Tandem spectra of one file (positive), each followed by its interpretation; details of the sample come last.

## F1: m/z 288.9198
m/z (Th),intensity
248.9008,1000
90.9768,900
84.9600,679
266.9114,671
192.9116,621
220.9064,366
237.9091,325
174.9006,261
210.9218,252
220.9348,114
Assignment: Likely inorganic or metal-containing ion. (p = 0.80). Eluted at 12 s.

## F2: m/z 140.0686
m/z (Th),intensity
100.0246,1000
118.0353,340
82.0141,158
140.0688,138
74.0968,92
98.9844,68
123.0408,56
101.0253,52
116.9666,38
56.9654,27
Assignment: The ion is C5H11NNaO2+. Another ion of the same compound would help confirm this. Much of the strong signal is not assigned to this ion. Eluted at 14 s.

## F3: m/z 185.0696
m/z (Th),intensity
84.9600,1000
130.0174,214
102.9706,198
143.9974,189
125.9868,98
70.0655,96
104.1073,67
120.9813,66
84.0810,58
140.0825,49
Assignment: By mass alone: 104.1073 C5H14NO+, 70.0655 C4H8N+. Eluted at 16 s.

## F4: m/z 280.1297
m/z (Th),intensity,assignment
120.0813,1000,C8H10N+
133.0614,281,C4H9N2O3+
84.0810,129,C5H10N+
86.0966,101,C5H12N+
121.0845,86,
216.9510,83,
70.0655,81,C4H8N+
234.9616,75,
263.1031,74,C13H15N2O4+
72.0811,73,C4H10N+
Assignment: Tentatively Phe-Asn, NC(=O)CC(NC(=O)C(N)Cc1ccccc1)C(=O)O or a related isomer (C13H17N3O4, [M+H]+). Likely class: Carboxylic acids and derivatives. (p = 0.59). Eluted at 26 s.
Possible structures for C13H17N3O4 [M+H]+ (probability): Phe-Asn, NC(=O)CC(NC(=O)C(N)Cc1ccccc1)C(=O)O 0.59; none of these 0.41

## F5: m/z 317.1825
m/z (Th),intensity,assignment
86.0967,1000,C5H12N+
72.0812,312,C4H10N+
143.1185,299,C7H15N2O+
185.1656,268,C10H21N2O+
75.0556,197,C2H7N2O+
70.0655,165,C4H8N+
84.0810,127,C5H10N+
148.0609,126,C5H10NO4+
186.0880,125,C7H12N3O3+
169.0612,122,C7H9N2O3+
Assignment: C13H25N4O5+; most likely C13H24N4O5 as [M+H]+. No structure assigned. (p = 0.90). Eluted at 36 s.

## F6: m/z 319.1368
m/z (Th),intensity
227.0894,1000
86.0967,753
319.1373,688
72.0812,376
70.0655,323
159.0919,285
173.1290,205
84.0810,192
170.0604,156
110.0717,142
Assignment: By mass alone: 173.1290 C8H17N2O2+, 159.0919 C10H11N2+, 110.0717 C5H8N3+, 86.0967 C5H12N+, 84.0810 C5H10N+, 72.0812 C4H10N+, 70.0655 C4H8N+. Eluted at 38 s.

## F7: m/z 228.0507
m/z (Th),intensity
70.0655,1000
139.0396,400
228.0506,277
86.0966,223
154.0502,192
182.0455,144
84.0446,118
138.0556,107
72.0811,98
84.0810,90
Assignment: The ion is C9H10NO6+. Eluted at 39 s.

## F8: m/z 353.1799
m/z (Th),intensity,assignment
353.1804,1000,C14H26N4NaO5+ precursor
254.1115,696,C9H17N3NaO4+
152.0710,677,C8H10NO2+
147.0593,545,
170.0816,386,C8H12NO3+
155.0431,361,C4H8N2NaO3+
84.0811,346,C5H10N+
224.0890,327,
120.0813,305,C8H10N+
86.0966,293,C5H12N+
Assignment: C14H26N4NaO5+; most likely C14H26N4O5 as [M+Na]+. No structure assigned. Another ion of the same compound would help confirm this. (p = 0.87). Eluted at 54 s.

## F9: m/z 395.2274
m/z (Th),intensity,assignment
120.0813,1000,C8H10N+
395.2274,354,C17H32N4NaO5+ precursor
72.0812,284,C4H10N+
249.1238,239,
86.0966,156,C5H12N+
169.0589,132,C5H10N2NaO3+
277.1189,130,
102.0553,117,C4H8NO2+
84.0810,94,C5H10N+
152.0323,94,C5H7NNaO3+
Assignment: Tentatively Ile-Ile-Gln, CCC(C)C(N)C(=O)NC(C(=O)NC(CCC(N)=O)C(=O)O)C(C)CC or a related isomer (C17H32N4O5, [M+Na]+). Another ion of the same compound would help confirm this. (p = 0.51). Eluted at 78 s.

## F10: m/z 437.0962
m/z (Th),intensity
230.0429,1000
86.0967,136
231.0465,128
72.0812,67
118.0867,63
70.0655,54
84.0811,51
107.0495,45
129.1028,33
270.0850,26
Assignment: Tentative formulas, best first: C15H22N2O11P+ 0.64. The first would be C15H21N2O11P as [M+H]+. If C15H22N2O11P+: peaks explained: 230.0429 C5H13NO7P+, 118.0867 C5H12NO2+, 107.0495 C7H7O+, 86.0967 C5H12N+, 84.0811 C5H10N+, 72.0812 C4H10N+, 70.0655 C4H8N+. Eluted at 100 s.

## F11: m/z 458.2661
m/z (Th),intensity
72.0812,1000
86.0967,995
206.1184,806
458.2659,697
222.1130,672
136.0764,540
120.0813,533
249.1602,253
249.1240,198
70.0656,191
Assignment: Tentative formulas, best first: C25H36N3O5+ 0.88. The first would be C25H35N3O5 as [M+H]+. If C25H36N3O5+: peaks explained: 249.1602 C14H21N2O2+, 249.1240 C13H17N2O3+, 222.1130 C12H16NO3+, 206.1184 C12H16NO2+, 136.0764 C8H10NO+, 120.0813 C8H10N+, 86.0967 C5H12N+, 72.0812 C4H10N+, 70.0656 C4H8N+. Eluted at 127 s.

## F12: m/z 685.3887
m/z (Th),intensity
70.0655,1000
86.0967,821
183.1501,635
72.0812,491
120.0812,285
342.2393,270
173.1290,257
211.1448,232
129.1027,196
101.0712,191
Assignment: By mass alone: 173.1290 C8H17N2O2+, 129.1027 C6H13N2O+, 120.0812 C8H10N+, 101.0712 C4H9N2O+, 86.0967 C5H12N+, 72.0812 C4H10N+, 70.0655 C4H8N+. Eluted at 143 s.

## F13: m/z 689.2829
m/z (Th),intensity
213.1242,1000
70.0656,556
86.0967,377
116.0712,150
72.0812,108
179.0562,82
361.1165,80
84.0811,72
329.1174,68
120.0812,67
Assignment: By mass alone: 120.0812 C8H10N+, 116.0712 C5H10NO2+, 86.0967 C5H12N+, 84.0811 C5H10N+, 72.0812 C4H10N+, 70.0656 C4H8N+. Tentative formulas, best first: C36H41N4O10+ 0.11. Eluted at 159 s.

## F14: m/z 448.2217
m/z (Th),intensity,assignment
86.0967,1000,C5H12N+
120.0813,600,C8H10N+
70.0656,394,C4H8N+
133.0615,342,C4H9N2O3+
114.0667,199,C4H8N3O+
87.0555,148,C3H7N2O+
72.0812,146,C4H10N+
88.0396,134,C3H6NO2+
84.0810,132,C5H10N+
136.0766,122,C8H10NO+
Assignment: C24H31N3NaO4+; most likely C24H31N3O4 as [M+Na]+. No structure assigned. Another ion of the same compound would help confirm this. (p = 0.74). Eluted at 175 s.

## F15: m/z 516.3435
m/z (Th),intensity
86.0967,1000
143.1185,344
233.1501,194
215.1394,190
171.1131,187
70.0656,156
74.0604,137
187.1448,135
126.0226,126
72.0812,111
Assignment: By mass alone: 171.1131 C8H15N2O2+, 143.1185 C7H15N2O+, 86.0967 C5H12N+, 74.0604 C3H8NO+, 72.0812 C4H10N+, 70.0656 C4H8N+. Tentative formulas, best first: C29H46N3O5+ 0.17. Eluted at 176 s.

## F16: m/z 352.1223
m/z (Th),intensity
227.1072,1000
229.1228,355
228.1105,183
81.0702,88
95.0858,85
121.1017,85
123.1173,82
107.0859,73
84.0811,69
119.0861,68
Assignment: Tentative formulas, best first: C17H22NO5S+ 0.84. The first would be C17H21NO5S as [M+H]+. If C17H22NO5S+: main product ions: 229.1228 C15H17O2+, 227.1072 C15H15O2+, 123.1173 C9H15+, 121.1017 C9H13+, 119.0861 C9H11+, 107.0859 C8H11+, 95.0858 C7H11+, 84.0811 C5H10N+, 81.0702 C6H9+. Eluted at 184 s.

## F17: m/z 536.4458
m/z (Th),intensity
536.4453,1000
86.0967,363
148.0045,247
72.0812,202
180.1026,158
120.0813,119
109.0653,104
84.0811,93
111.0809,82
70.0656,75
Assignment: By mass alone: 120.0813 C8H10N+, 111.0809 C7H11O+, 109.0653 C7H9O+, 86.0967 C5H12N+, 84.0811 C5H10N+, 72.0812 C4H10N+, 70.0656 C4H8N+. Eluted at 194 s.

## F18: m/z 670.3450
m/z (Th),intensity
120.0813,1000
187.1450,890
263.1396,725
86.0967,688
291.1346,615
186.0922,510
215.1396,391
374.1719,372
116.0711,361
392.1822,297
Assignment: By mass alone: 120.0813 C8H10N+, 116.0711 C5H10NO2+, 86.0967 C5H12N+. Eluted at 195 s.

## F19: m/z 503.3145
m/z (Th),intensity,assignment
371.2590,1000,C24H35O3+
450.2682,745,C25H40NO4S+
353.2488,253,
451.2711,240,
201.1650,227,C15H21+
107.0859,200,C8H11+
372.2630,198,
325.2531,193,C23H33O+
147.1176,188,C11H15+
148.0044,186,
Assignment: Tentatively CC(CC(=O)NCCS(=O)(=O)O)C1CCC2C3C(O)CC4CC(O)CCC4(C)C3CCC12C or a related isomer (C25H43NO6S, [M+NH4]+). (p = 0.60). Eluted at 210 s.

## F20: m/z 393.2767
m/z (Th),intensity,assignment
70.0656,1000,C4H8N+
375.2651,474,C22H35N2O3+
87.0919,461,C4H11N2+
357.2544,310,C22H33N2O2+
393.2766,282,C22H37N2O4+ precursor
93.0702,187,C7H9+
95.0858,186,C7H11+
121.1018,182,C9H13+
107.0860,161,C8H11+
81.0702,159,C6H9+
Assignment: C22H37N2O4+; most likely C22H36N2O4 as [M+H]+. No structure assigned. (p = 0.82). Eluted at 215 s.

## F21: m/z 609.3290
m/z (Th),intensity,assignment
166.0868,1000,C9H12NO2+
168.1024,699,C9H14NO2+
148.0763,295,C9H10NO+
293.1869,279,C16H25N2O3+
150.0918,180,C9H12NO+
291.1710,180,C16H23N2O3+
180.1026,151,C10H14NO2+
275.1763,133,C16H23N2O2+
167.0901,120,
108.0812,95,C7H10N+
Assignment: C33H45N4O7+; most likely C33H44N4O7 as [M+H]+. No structure assigned. (p = 0.89). Eluted at 231 s.
Possible structures for C33H44N4O7 [M+H]+ (probability): CCC1=C(C)C(Cc2[nH]c(Cc3[nH]c(CC4NC(=O)C(C)=C4CCO)c(C)c3CCC(=O)O)c(CCC(=O)O)c2C)NC1=O 0.10; none of these 0.90

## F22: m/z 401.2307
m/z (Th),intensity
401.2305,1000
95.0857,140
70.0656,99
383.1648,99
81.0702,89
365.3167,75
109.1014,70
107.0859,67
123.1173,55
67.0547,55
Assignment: By mass alone: 123.1173 C9H15+, 109.1014 C8H13+, 107.0859 C8H11+, 95.0857 C7H11+, 81.0702 C6H9+, 70.0656 C4H8N+, 67.0547 C5H7+. Eluted at 252 s.

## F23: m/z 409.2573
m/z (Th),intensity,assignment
409.2570,1000,C21H38NaO6+ precursor
355.2642,334,
169.0265,290,
113.0002,247,
373.2746,205,
356.2675,143,
81.0702,138,C6H9+
95.0858,136,C7H11+
374.2776,135,
327.2688,111,
Assignment: C21H38NaO6+; most likely C21H38O6 as [M+Na]+. No structure assigned. Another ion of the same compound would help confirm this. (p = 0.83). Eluted at 270 s.

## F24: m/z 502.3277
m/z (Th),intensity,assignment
104.1073,1000,C5H14NO+
443.2544,462,C21H41NaO6P+
86.0967,252,C5H12N+
444.2575,122,
502.3271,106,C24H50NNaO6P+ precursor
313.2745,73,C19H37O3+
105.1107,54,
146.9824,42,C2H5NaO4P+
445.2687,26,
87.1000,17,
Assignment: C24H50NNaO6P+; most likely C24H50NO6P as [M+Na]+. No structure assigned. Likely class: Glycerophospholipids. (p = 0.99). Eluted at 313 s.

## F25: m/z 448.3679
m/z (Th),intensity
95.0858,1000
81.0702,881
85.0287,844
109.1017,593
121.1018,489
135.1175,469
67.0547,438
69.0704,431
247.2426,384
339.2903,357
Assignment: By mass alone: 135.1175 C10H15+, 121.1018 C9H13+, 109.1017 C8H13+, 95.0858 C7H11+, 85.0287 C4H5O2+, 81.0702 C6H9+, 69.0704 C5H9+, 67.0547 C5H7+. Eluted at 317 s.

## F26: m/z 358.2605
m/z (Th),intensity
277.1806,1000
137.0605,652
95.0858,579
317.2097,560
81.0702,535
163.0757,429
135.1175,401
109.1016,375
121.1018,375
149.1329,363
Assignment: By mass alone: 149.1329 C11H17+, 137.0605 C8H9O2+, 135.1175 C10H15+, 121.1018 C9H13+, 109.1016 C8H13+, 95.0858 C7H11+, 81.0702 C6H9+. Tentative formulas, best first: C19H36NO5+ 0.30. Eluted at 322 s.

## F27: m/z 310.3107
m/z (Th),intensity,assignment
256.2640,1000,C16H34NO+
310.3116,849,C20H40NO+ precursor
69.0704,571,C5H9+
57.0704,537,C4H9+
95.0858,448,C7H11+
270.2802,446,C17H36NO+
97.1015,443,C7H13+
83.0858,423,C6H11+
81.0702,417,C6H9+
71.0859,370,C5H11+
Assignment: Tentatively the lipid FA 20:1 amide (C20H39NO, [M+H]+). (p = 0.60). Eluted at 352 s.

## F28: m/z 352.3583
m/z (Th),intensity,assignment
103.0757,1000,
352.3581,937,C23H46NO+ precursor
312.3268,687,C20H42NO+
88.1123,671,C5H14N+
71.0859,258,C5H11+
59.0497,181,C3H7O+
69.0704,129,C5H9+
81.0701,128,C6H9+
57.0704,110,C4H9+
83.0858,97,C6H11+
Assignment: The ion is C23H46NO+. (p = 0.95). Eluted at 359 s.

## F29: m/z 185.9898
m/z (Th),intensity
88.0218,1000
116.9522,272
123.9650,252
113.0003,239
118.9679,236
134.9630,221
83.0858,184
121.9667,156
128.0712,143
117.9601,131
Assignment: Unknown. Eluted at 361 s.

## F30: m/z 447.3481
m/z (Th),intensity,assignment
447.3477,1000,C28H47O4+ precursor
223.0970,164,C12H15O4+
95.0858,160,C7H11+
181.0503,150,C9H9O4+
71.0860,150,C5H11+
237.1129,136,C13H17O4+
209.0817,133,C11H13O4+
81.0702,131,C6H9+
165.0916,128,C10H13O2+
251.1288,126,C14H19O4+
Assignment: Best ion formula, uncertain: C28H47O4+. (p = 0.80). Eluted at 371 s.

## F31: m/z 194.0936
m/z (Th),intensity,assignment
136.0878,1000,C7H10N3+
152.0824,496,C7H10N3O+
153.0777,388,
178.0984,346,
112.0510,314,C4H6N3O+
89.0599,227,
135.0447,224,C8H7O2+
194.0935,212,C9H12N3O2+ precursor
113.9642,199,
153.0664,183,C7H9N2O2+
Assignment: C9H12N3O2+; most likely C9H11N3O2 as [M+H]+. No structure assigned. (p = 0.81). Eluted at 375 s.

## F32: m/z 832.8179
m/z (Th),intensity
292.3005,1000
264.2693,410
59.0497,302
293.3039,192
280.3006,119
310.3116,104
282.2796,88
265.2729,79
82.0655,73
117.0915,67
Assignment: By mass alone: 117.0915 C6H13O2+, 82.0655 C5H8N+, 59.0497 C3H7O+. Eluted at 382 s.

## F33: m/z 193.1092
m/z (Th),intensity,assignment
152.0824,1000,C7H10N3O+
136.0877,724,C7H10N3+
135.0447,429,
151.0984,373,C7H11N4+
153.0778,358,C6H9N4O+
193.1097,340,C9H13N4O+ precursor
112.0510,317,C4H6N3O+
151.0872,301,C8H11N2O+
109.0765,247,C6H9N2+
110.0718,239,C5H8N3+
Assignment: Best ion formula, uncertain: C9H13N4O+. Another ion of the same compound would help confirm this. (p = 0.77). Eluted at 388 s.

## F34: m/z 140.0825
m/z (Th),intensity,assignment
140.0826,1000,C6H10N3O+ precursor
116.9724,841,
98.0716,572,C4H8N3+
58.0293,520,C2H4NO+
99.0556,456,C4H7N2O+
100.0508,403,C3H6N3O+
122.0718,265,C6H8N3+
118.9679,226,
56.0501,184,C3H6N+
123.0558,149,C6H7N2O+
Assignment: Best ion formula, uncertain: C6H10N3O+. (p = 0.73). Eluted at 392 s.

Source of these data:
Sample origin: Mus musculus
Instrument: Q-Exactive
Genotype: Apoe knockout
Material: feces
Title: ApoEKO IHC mousegut
MassIVE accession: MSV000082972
